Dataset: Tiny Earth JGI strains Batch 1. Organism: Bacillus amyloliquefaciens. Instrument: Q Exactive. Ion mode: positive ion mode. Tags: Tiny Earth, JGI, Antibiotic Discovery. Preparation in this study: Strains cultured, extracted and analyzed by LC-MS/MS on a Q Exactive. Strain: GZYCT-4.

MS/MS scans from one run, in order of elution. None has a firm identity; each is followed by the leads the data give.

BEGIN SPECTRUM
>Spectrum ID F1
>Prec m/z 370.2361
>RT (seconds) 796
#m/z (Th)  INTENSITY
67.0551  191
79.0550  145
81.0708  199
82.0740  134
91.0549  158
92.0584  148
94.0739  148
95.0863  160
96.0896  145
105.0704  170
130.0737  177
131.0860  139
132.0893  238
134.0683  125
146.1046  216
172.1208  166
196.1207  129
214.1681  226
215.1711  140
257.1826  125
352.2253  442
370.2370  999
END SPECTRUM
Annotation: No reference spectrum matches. No confident formula. Mass differences fit H2O to 352.2253. By mass alone: 131.0860 C10H11+, 105.0704 C8H9+, 95.0863 C7H11+, 91.0549 C7H7+, 79.0550 C6H7+.

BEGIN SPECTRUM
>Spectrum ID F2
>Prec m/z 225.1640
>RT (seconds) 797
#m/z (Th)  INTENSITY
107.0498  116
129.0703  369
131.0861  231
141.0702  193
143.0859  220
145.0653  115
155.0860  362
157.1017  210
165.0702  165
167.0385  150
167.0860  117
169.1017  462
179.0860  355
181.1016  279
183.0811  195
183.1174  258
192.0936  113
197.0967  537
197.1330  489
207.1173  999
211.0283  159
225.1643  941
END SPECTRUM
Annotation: Ion formula probably C17H21+. Possibly formed in the source. Confidence 0.56.
Peak formulas, by exact mass: 225.1643: precursor | 197.1330: C15H17+ loss of C2H4 | 183.1174: C14H15+ loss of C3H6 | 181.1016: C14H13+ loss of C3H8 | 169.1017: C13H13+ loss of C4H8 | 167.0860: C13H11+ loss of C4H10 | 157.1017: C12H13+ loss of C5H8 | 155.0860: C12H11+ loss of C5H10 | 143.0859: C11H11+ loss of C6H10 | 141.0702: C11H9+ loss of C6H12 | 131.0861: C10H11+ loss of C7H10 | 129.0703: C10H9+ loss of C7H12

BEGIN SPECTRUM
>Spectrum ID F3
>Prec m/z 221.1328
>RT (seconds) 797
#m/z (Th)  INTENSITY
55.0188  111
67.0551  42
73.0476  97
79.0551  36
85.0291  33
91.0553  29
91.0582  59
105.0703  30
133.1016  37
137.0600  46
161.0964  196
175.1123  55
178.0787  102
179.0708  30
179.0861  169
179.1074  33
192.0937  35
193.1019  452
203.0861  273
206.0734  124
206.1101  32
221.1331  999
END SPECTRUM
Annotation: Ion formula probably C17H17+.

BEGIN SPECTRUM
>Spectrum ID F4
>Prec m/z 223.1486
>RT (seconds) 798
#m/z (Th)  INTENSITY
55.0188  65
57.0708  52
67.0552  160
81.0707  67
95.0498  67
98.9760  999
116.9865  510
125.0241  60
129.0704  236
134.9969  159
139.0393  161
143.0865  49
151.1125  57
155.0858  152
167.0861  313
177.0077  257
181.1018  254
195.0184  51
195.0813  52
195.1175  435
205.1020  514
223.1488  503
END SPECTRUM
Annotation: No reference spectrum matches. No confident formula. Mass differences fit C2H4 to 195.1175, C3H6 to 181.1018, C4H8 to 167.0861, C5H8 to 155.0858. By mass alone: 155.0858 C12H11+, 129.0704 C10H9+.

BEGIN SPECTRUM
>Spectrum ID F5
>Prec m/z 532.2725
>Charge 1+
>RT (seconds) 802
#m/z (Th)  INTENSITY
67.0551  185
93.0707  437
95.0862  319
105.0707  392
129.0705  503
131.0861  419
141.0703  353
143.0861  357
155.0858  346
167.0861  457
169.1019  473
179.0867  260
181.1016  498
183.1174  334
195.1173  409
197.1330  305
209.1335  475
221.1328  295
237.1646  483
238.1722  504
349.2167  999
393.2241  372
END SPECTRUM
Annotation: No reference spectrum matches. No confident formula. By mass alone: 169.1019 C13H13+, 155.0858 C12H11+, 143.0861 C11H11+, 141.0703 C11H9+, 131.0861 C10H11+, 129.0705 C10H9+, 105.0707 C8H9+, 95.0862 C7H11+, 93.0707 C7H9+.

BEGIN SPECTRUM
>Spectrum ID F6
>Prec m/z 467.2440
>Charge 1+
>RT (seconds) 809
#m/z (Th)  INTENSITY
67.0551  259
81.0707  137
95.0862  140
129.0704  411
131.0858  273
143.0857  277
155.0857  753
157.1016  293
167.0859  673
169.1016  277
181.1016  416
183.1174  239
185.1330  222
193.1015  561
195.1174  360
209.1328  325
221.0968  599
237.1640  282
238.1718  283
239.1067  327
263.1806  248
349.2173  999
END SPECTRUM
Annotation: [M+H-2H2O]+ of C28H38O8; a weak lead is 7-O-succinyl macrolactin A, CC1CCCC=CC=CC(O)CC(O)CC=CC=CC(OC(=O)CCC(=O)O)CC=CC=CC(=O)O1 or something close to it. Confidence 0.50.
Peak formulas, by exact mass: 349.2173: C24H29O2+ loss of C4H6O4 | 263.1806: C20H23+ | 239.1067: C16H15O2+ | 238.1718: C18H22+• | 237.1640: C18H21+ | 221.0968: C16H13O+ | 209.1328: C16H17+ | 195.1174: C15H15+ | 193.1015: C15H13+ | 185.1330: C14H17+ | 183.1174: C14H15+ | 181.1016: C14H13+ | 169.1016: C13H13+ | 167.0859: C13H11+ | 157.1016: C12H13+ | 155.0857: C12H11+ | 143.0857: C11H11+ | 131.0858: C10H11+ | 129.0704: C10H9+ | 95.0862: C7H11+ | 81.0707: C6H9+ | 67.0551: C5H7+
Possible structures for C28H38O8 [M+H-2H2O]+ (probability): 0.38 7-O-succinyl macrolactin A, CC1CCCC=CC=CC(O)CC(O)CC=CC=CC(OC(=O)CCC(=O)O)CC=CC=CC(=O)O1 | 0.62 other

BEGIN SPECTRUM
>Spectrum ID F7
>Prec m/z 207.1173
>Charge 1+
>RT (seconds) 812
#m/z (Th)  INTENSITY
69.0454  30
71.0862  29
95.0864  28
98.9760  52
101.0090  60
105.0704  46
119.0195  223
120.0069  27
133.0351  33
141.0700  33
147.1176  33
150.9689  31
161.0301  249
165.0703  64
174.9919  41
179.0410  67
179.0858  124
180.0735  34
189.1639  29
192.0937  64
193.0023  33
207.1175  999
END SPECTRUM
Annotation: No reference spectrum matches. No confident formula. Mass differences fit C2H4 to 179.0858, C3H6 to 165.0703. By mass alone: 141.0700 C11H9+, 71.0862 C5H11+.

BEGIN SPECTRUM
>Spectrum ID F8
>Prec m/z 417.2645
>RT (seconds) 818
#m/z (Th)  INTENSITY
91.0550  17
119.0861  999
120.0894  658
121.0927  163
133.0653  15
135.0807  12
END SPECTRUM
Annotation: Ion formula probably C25H37O5+. A better scan would help confirm this. Confidence 0.69.
Peak formulas, by exact mass: 119.0861: C9H11+

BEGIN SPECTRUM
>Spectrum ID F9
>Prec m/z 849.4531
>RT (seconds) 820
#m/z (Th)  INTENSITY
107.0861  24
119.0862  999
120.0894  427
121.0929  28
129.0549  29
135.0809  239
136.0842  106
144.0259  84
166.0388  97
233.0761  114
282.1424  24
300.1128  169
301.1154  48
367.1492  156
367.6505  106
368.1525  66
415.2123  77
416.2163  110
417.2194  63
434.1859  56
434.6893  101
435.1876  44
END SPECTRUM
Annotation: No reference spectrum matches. No confident formula. By mass alone: 135.0809 C9H11O+, 119.0862 C9H11+.

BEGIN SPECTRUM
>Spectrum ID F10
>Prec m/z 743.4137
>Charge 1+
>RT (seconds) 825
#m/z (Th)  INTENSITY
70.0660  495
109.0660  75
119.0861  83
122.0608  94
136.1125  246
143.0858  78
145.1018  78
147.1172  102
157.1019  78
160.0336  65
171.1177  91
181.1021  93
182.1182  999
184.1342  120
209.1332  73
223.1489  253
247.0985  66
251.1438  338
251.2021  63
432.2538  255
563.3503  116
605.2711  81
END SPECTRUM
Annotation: [M+H]+ of C40H58N2O11; a weak lead is CC(C=CC=CC=CCNC(=O)C(CC(C)C)OC1OC(CO)C(O)C(O)C1O)=CC=CC=C(C)C(O)CC(=O)NC(C)=CC=CC=CC(C)C(=O)O or something close to it. Confidence 0.51.
Peak formulas, by exact mass: 605.2711: C30H41N2O11+ loss of C10H18 | 563.3503: C34H47N2O5+ loss of C6H12O6 | 432.2538: C28H34NO3+ | 251.2021: C16H27O2+ | 251.1438: C18H19O+ | 223.1489: C17H19+ | 209.1332: C16H17+ | 184.1342: C10H18NO2+ | 182.1182: C10H16NO2+ | 181.1021: C14H13+ | 171.1177: C13H15+ | 157.1019: C12H13+ | 147.1172: C11H15+ | 145.1018: C11H13+ | 143.0858: C11H11+ | 136.1125: C9H14N+ | 122.0608: C7H8NO+ | 119.0861: C9H11+ | 109.0660: C7H9O+ | 70.0660: C4H8N+
Possible structures for C40H58N2O11 [M+H]+ (probability): 0.25 CC(C=CC=CC=CCNC(=O)C(CC(C)C)OC1OC(CO)C(O)C(O)C1O)=CC=CC=C(C)C(O)CC(=O)NC(C)=CC=CC=CC(C)C(=O)O | 0.03 CC(C=CC=CC=CCNC(=O)C(O)CC(C)C)=CC=CC=C(C)C(O)CC(=O)NC(C)=CC=CC=CC(C)C(=O)OC1OC(CO)C(O)C(O)C1O | 0.72 other

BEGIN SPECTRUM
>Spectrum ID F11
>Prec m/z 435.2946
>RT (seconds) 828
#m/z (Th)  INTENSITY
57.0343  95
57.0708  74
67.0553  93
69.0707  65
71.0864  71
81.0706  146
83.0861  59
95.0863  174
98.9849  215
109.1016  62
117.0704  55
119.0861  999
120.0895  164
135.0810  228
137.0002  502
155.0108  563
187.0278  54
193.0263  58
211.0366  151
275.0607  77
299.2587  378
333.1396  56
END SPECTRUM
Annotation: Ion formula probably C25H40NO5+. The selected precursor is its M+1 isotope peak. Confidence 0.70.

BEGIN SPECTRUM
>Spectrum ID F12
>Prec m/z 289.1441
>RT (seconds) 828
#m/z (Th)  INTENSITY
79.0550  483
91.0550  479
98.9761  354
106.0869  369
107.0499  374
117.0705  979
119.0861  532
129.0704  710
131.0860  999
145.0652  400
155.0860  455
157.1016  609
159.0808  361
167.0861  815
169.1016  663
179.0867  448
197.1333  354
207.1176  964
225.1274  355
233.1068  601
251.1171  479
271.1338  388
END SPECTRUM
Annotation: Ion C17H21O4+, likely [M+H]+ of C17H20O4; structure open. Confidence 0.75.
Peak formulas, by exact mass: 271.1338: C17H19O3+ loss of H2O | 225.1274: C16H17O+ loss of CH2O2 + H2O | 207.1176: C16H15+ loss of CH6O4 | 197.1333: C15H17+ loss of C2H4O4 | 179.0867: C14H11+ loss of C3H10O4 | 169.1016: C13H13+ loss of C4H8O4 | 167.0861: C13H11+ loss of C4H10O4 | 159.0808: C11H11O+ loss of C6H10O3 | 157.1016: C12H13+ loss of C5H8O4 | 155.0860: C12H11+ loss of C5H10O4 | 145.0652: C10H9O+ loss of C7H12O3 | 131.0860: C10H11+ loss of C7H10O4 | 129.0704: C10H9+ loss of C7H12O4 | 119.0861: C9H11+ loss of C8H10O4 | 117.0705: C9H9+ loss of C8H12O4 | 107.0499: C7H7O+ loss of C10H14O3 | 91.0550: C7H7+ loss of C10H14O4 | 79.0550: C6H7+

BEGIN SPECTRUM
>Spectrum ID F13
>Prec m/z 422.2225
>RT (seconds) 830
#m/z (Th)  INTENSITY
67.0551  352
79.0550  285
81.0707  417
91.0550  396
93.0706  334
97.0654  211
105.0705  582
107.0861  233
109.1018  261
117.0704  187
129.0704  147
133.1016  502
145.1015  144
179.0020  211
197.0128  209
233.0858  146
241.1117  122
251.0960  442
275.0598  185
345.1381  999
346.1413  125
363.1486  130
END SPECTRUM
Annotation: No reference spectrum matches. Tentative formulas, best first: C19H36NO7S+ (86% of fragment height). Mass differences fit C3H9N to 363.1486. By mass alone: 145.1015 C11H13+, 133.1016 C10H13+, 129.0704 C10H9+, 117.0704 C9H9+, 109.1018 C8H13+, 107.0861 C8H11+, 105.0705 C8H9+, 97.0654 C6H9O+, 93.0706 C7H9+, 91.0550 C7H7+, 81.0707 C6H9+, 79.0550 C6H7+.

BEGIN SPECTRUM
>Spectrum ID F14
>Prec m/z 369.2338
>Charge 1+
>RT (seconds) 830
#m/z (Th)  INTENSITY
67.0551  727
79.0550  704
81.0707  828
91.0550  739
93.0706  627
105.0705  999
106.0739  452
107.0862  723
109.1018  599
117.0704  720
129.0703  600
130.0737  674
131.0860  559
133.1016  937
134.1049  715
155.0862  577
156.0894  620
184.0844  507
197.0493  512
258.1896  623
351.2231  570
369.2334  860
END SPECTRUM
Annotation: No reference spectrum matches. No confident formula. Mass differences fit H2O to 351.2231. By mass alone: 155.0862 C12H11+, 133.1016 C10H13+, 131.0860 C10H11+, 129.0703 C10H9+, 117.0704 C9H9+, 109.1018 C8H13+, 107.0862 C8H11+, 105.0705 C8H9+, 93.0706 C7H9+, 91.0550 C7H7+, 79.0550 C6H7+.

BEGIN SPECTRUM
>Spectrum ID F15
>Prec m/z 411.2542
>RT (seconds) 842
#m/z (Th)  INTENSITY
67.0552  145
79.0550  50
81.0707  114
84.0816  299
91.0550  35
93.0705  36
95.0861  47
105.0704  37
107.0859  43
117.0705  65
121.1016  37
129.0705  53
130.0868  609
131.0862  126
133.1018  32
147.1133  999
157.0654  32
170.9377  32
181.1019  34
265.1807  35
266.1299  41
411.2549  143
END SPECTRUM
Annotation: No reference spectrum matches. No confident formula. By mass alone: 147.1133 C6H15N2O2+, 131.0862 C10H11+, 130.0868 C6H12NO2+, 129.0705 C10H9+, 117.0705 C9H9+, 79.0550 C6H7+.

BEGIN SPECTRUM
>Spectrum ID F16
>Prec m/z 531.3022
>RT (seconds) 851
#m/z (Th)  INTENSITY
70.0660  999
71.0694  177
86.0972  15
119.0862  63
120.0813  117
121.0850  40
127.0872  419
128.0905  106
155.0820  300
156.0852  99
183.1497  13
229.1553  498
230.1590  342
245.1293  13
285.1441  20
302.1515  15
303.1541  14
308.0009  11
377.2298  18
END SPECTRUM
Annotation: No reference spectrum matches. No confident formula. By mass alone: 155.0820 C7H11N2O2+, 127.0872 C6H11N2O+, 120.0813 C8H10N+, 119.0862 C9H11+.

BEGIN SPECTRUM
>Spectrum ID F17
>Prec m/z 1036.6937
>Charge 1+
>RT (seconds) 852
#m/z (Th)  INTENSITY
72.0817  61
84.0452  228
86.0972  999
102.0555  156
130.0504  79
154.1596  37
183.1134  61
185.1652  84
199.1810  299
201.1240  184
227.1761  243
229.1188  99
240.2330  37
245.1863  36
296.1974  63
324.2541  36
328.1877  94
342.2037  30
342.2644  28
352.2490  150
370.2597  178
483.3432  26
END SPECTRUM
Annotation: Ion C53H94N7O13+, likely [M+H]+ of C53H93N7O13; structure open. Likely class: Peptidomimetics. Confidence 0.99.
Peak formulas, by exact mass: 370.2597: C20H36NO5+ | 352.2490: C20H34NO4+ | 328.1877: C15H26N3O5+ | 296.1974: C15H26N3O3+ | 229.1188: C10H17N2O4+ | 227.1761: C12H23N2O2+ | 201.1240: C9H17N2O3+ | 199.1810: C11H23N2O+ | 185.1652: C10H21N2O+ | 183.1134: C9H15N2O2+ | 130.0504: C5H8NO3+ | 102.0555: C4H8NO2+ | 86.0972: C5H12N+ | 84.0452: C4H6NO+ | 72.0817: C4H10N+
Possible structures for C53H93N7O13 [M+H]+ (probability): 0.30 Surfactin C, CC(C)CCCCCCCCCC1CC(O)=NC(CCC(=O)O)C(O)=NC(CC(C)C)C(O)=NC(CC(C)C)C(O)=NC(C(C)C)C(O)=NC(CC(=O)O)C(O)=NC(CC(C)C)C(O)=NC(CC(C)C)C(=O)O1 | 0.15 CCCCCCCCCCCCC1CC(=O)NC(CCC(=O)O)C(=O)NC(CC(C)C)C(=O)NC(CC(C)C)C(=O)NC(C(C)C)C(=O)NC(CC(=O)O)C(=O)NC(CC(C)C)C(=O)NC(CC(C)C)C(=O)O1 | 0.07 CC(C)CCCCCCCCCCC1OC(=O)C(CC(C)C)NC(=O)C(CC(C)C)NC(=O)C(CC(=O)O)NC(=O)C(C(C)C)NC(=O)C(CC(C)C)NC(=O)C(CC(C)C)NC(=O)C(CCC(=O)O)NC1=O | 0.06 CCC(C)CCCCCCCCC1CC(O)=NC(CCC(=O)O)C(O)=NC(CC(C)C)C(O)=NC(CC(C)C)C(O)=NC(C(C)C)C(O)=NC(CC(=O)O)C(O)=NC(CC(C)C)C(O)=NC(CC(C)C)C(=O)O1 | 0.05 CCC(C)CCCCCCCCC1CC(=O)NC(CCC(=O)O)C(=O)NC(CC(C)C)C(=O)NC(CC(C)C)C(=O)NC(C(C)C)C(=O)NC(CC(=O)O)C(=O)NC(CC(C)C)C(=O)NC(C(C)CC)C(=O)O1 | 0.37 other

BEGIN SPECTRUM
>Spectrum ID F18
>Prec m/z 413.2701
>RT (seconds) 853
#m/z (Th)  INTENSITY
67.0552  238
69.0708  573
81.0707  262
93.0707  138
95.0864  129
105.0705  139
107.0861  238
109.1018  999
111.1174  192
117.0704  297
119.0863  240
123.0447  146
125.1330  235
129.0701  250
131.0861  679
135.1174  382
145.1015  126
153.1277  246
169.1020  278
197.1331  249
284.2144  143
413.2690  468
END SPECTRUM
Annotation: Ion C26H37O4+, likely [M+H]+ of C26H36O4; structure open. Confidence 0.81.
Peak formulas, by exact mass: 413.2690: precursor | 284.2144: C20H28O+• | 197.1331: C15H17+ | 169.1020: C13H13+ | 153.1277: C10H17O+ | 145.1015: C11H13+ | 135.1174: C10H15+ | 131.0861: C10H11+ | 129.0701: C10H9+ | 125.1330: C9H17+ | 123.0447: C7H7O2+ | 119.0863: C9H11+ | 117.0704: C9H9+ | 111.1174: C8H15+ | 109.1018: C8H13+ | 107.0861: C8H11+ | 105.0705: C8H9+ | 95.0864: C7H11+ | 93.0707: C7H9+ | 81.0707: C6H9+ | 69.0708: C5H9+ | 67.0552: C5H7+

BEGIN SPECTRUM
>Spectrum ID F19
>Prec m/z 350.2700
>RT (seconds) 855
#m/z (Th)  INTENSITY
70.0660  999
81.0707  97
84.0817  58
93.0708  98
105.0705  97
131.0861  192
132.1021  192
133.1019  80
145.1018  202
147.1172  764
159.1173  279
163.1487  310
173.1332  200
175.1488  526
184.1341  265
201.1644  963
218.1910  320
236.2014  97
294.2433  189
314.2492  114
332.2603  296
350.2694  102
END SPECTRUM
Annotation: Ion C21H36NO3+, likely [M+H]+ of C21H35NO3; structure open. Confidence 0.72.
Peak formulas, by exact mass: 350.2694: precursor | 332.2603: C21H34NO2+ loss of H2O | 314.2492: C21H32NO+ loss of 2 H2O | 294.2433: C18H32NO2+ loss of C3H4O | 236.2014: C15H26NO+ loss of C6H10O2 | 218.1910: C15H24N+ loss of C6H12O3 | 201.1644: C15H21+ loss of C6H15NO3 | 184.1341: C10H18NO2+ loss of C11H18O | 175.1488: C13H19+ loss of C8H17NO3 | 173.1332: C13H17+ loss of C8H19NO3 | 163.1487: C12H19+ loss of C9H17NO3 | 159.1173: C12H15+ loss of C9H21NO3 | 147.1172: C11H15+ | 145.1018: C11H13+ | 133.1019: C10H13+ | 132.1021: C6H14NO2+ | 131.0861: C10H11+ | 105.0705: C8H9+ | 93.0708: C7H9+ | 84.0817: C5H10N+ | 81.0707: C6H9+ | 70.0660: C4H8N+
Possible structures for C21H35NO3 [M+H]+ (probability): 0.08 CC=CC1OCC2(COC(=O)NCCCCC)C(C)C=C(C)C1C2C | 0.92 other

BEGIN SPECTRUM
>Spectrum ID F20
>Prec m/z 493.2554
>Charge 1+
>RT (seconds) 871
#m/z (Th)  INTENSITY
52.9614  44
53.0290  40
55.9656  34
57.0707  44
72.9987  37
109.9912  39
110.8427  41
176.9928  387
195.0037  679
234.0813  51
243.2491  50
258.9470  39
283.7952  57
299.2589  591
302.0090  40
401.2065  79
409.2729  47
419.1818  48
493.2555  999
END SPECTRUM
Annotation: Probably LPG 15:0, C21H43O9P, as [M+Na]+. Confidence 0.90.
Peak formulas, by exact mass: 493.2555: precursor | 419.1818: C17H33NaO8P+ loss of C4H10O | 409.2729: C20H42O6P+ loss of CHNaO3 | 299.2589: C18H35O3+ loss of C3H8NaO6P | 195.0037: C3H9NaO6P+ | 176.9928: C3H7NaO5P+ | 57.0707: C4H9+

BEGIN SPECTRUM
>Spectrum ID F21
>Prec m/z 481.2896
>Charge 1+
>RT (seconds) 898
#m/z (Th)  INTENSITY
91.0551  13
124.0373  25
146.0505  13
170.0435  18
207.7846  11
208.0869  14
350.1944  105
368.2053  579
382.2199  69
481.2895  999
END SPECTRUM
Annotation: Ion C23H42N2NaO7+, likely [M+Na]+ of C23H42N2O7; structure open. This ion alone may not settle the call. Confidence 0.87.
Peak formulas, by exact mass: 481.2895: precursor | 368.2053: C17H31NNaO6+ loss of C6H11NO | 350.1944: C17H29NNaO5+ loss of C6H13NO2 | 124.0373: C4H7NNaO2+

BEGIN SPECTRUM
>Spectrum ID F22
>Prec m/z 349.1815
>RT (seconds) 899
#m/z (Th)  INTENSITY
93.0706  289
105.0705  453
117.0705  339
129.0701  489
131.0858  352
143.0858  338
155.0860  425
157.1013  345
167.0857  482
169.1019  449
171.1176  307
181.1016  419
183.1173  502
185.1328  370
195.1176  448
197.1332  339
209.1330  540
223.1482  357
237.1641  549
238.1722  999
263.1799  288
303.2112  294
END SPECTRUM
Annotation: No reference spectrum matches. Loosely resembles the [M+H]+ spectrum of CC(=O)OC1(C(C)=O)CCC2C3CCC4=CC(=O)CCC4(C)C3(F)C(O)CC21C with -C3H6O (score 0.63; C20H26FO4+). Tentative formulas, best first: C23H25O3+ (91% of fragment height); C18H30NaO3S+ (91% of fragment height). If C23H25O3+: fragments: 263.1799 C20H23+, 237.1641 C18H21+, 223.1482 C17H19+, 209.1330 C16H17+, 197.1332 C15H17+, 195.1176 C15H15+, 185.1328 C14H17+, 183.1173 C14H15+, 181.1016 C14H13+, 171.1176 C13H15+, 169.1019 C13H13+, 167.0857 C13H11+, 157.1013 C12H13+, 155.0860 C12H11+, 143.0858 C11H11+, 131.0858 C10H11+, 129.0701 C10H9+, 117.0705 C9H9+, 105.0705 C8H9+, 93.0706 C7H9+.
